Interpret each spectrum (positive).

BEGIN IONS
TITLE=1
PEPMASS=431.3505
151.075 100 C9H11O2+
152.080 7
165.091 11 C10H13O2+
177.087 9
191.106 7 C12H15O2+
205.119 10
217.123 5
221.119 7
231.136 6 C15H19O2+
431.352 9 C28H47O3+ (precursor)
END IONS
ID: Best ion formula, uncertain: C28H47O3+. This scan alone may not settle the call. tR 647 s.

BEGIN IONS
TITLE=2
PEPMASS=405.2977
123.082 6
151.074 100 C9H11O2+
152.079 15
177.089 6 C11H13O2+
191.106 19 C12H15O2+
192.111 6
205.119 9
341.232 6
348.282 4
387.282 5
END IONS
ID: Best ion formula, uncertain: C25H41O4+. This scan alone may not settle the call. tR 663 s.
Structure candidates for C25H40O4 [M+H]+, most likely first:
11'-Carboxy-gamma-chromanol, Cc1c(O)cc2c(c1C)OC(C)(CCCC(C)CCCC(C)CCC(=O)O)CC2, p=15%
not listed, p=85%

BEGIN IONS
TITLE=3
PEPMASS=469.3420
133.101 2 C10H13+
135.115 2
151.085 3 C8H11N2O+
357.277 2 C24H37O2+
409.319 3 C27H41N2O+ (C2H4O2 lost)
427.336 2
451.332 6 C29H43N2O2+ (H2O lost)
452.330 2
453.298 2
469.342 100 C29H45N2O3+ (precursor)
END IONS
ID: Best ion formula, uncertain: C29H45N2O3+. tR 650 s.
Structure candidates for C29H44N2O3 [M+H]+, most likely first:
CC(CCC(=O)Nc1cccnc1)C1CCC2C3C(O)CC4CC(O)CCC4(C)C3CCC12C, p=8%
CC(CC(=O)NCc1ccccn1)C1CCC2C3C(O)CC4CC(O)CCC4(C)C3CCC12C, p=6%
CC(CCC(=O)Nc1ccccn1)C1CCC2C3C(O)CC4CC(O)CCC4(C)C3CCC12C, p=5%
not listed, p=81%

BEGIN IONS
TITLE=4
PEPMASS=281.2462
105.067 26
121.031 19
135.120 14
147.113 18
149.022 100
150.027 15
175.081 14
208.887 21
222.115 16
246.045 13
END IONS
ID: The ion is C18H33O2+. This scan alone may not settle the call. Some main peaks are unassigned, so the spectrum may be mixed. tR 720 s.

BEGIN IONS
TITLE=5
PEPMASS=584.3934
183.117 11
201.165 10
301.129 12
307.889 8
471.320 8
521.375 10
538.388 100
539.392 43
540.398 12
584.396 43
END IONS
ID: Losses from the precursor: CH2O2 to 538.388. Formula: undetermined. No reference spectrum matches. tR 718 s.

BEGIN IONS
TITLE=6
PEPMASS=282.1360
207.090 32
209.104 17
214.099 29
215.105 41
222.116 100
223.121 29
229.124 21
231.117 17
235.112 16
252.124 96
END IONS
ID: Losses from the precursor: CH2O to 252.124. Formula: undetermined. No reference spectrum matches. tR 688 s.

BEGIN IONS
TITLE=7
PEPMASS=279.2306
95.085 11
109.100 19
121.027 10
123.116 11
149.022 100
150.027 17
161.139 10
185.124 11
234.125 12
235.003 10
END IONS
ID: Best ion formula, uncertain: C18H31O2+. Some main peaks are unassigned, so the spectrum may be mixed. tR 666 s.

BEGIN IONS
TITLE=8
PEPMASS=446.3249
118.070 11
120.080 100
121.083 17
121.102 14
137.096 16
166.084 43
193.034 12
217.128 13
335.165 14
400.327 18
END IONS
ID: The ion is C27H44NO4+. tR 648 s.

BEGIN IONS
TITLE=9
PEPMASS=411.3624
109.101 100 C8H13+
121.101 63 C9H13+
133.100 100 C10H13+
135.117 78 C10H15+
149.132 58 C11H17+
161.133 66
175.148 96 C13H19+
189.163 77 C14H21+
191.178 54 C14H23+
203.179 84 C15H23+
END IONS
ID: Ion C29H47O+, likely [M+H]+ of C29H46O; structure open. tR 711 s.
Structure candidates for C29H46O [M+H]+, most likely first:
CC1(C)CCC2CCC3(C)C(=CCC4C5(C)CCC(=O)C(C)(C)C5CCC43C)C2C1, p=29%
CC1CCC2(C)CCC3(C)C(=CCC4C5(C)CCC(=O)C(C)C5CCC43C)C2C1C, p=3%
not listed, p=68%

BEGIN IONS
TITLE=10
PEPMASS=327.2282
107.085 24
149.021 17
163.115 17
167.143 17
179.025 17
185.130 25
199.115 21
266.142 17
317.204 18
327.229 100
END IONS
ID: Best ion formula, uncertain: C20H32NaO2+. tR 694 s.

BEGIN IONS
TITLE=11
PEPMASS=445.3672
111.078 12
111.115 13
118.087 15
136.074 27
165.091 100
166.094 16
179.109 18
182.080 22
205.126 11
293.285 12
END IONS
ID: Best ion formula, uncertain: C29H49O3+. Some main peaks are unassigned, so the spectrum may be mixed. tR 678 s.

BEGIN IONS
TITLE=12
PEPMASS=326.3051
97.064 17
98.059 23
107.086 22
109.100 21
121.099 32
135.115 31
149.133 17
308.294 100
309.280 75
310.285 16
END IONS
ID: The ion is C20H40NO2+. tR 660 s.

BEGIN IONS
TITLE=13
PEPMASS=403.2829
133.065 22 C9H9O+
143.093 11
163.116 20
171.138 100 C10H19O2+
172.142 21
173.143 10
181.132 12
329.215 13
333.093 11
337.208 15
END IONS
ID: Best ion formula, uncertain: C25H39O4+. This scan alone may not settle the call. tR 717 s.

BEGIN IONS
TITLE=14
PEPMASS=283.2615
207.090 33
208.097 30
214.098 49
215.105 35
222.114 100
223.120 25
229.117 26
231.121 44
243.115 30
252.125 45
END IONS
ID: Best ion formula, uncertain: C18H35O2+. This scan alone may not settle the call. Some main peaks are unassigned, so the spectrum may be mixed. tR 691 s.

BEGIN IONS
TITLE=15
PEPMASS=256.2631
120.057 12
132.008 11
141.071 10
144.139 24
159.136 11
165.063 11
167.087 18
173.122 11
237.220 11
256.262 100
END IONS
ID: Best ion formula, uncertain: C16H34NO+. This scan alone may not settle the call. tR 679 s.

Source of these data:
The study covers: Homo sapiens, Rattus norvegicus
MS platform: maXis
Preparation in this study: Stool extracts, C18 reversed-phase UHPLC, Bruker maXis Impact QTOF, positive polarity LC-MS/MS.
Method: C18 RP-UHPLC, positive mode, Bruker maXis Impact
Material: stool
Dataset: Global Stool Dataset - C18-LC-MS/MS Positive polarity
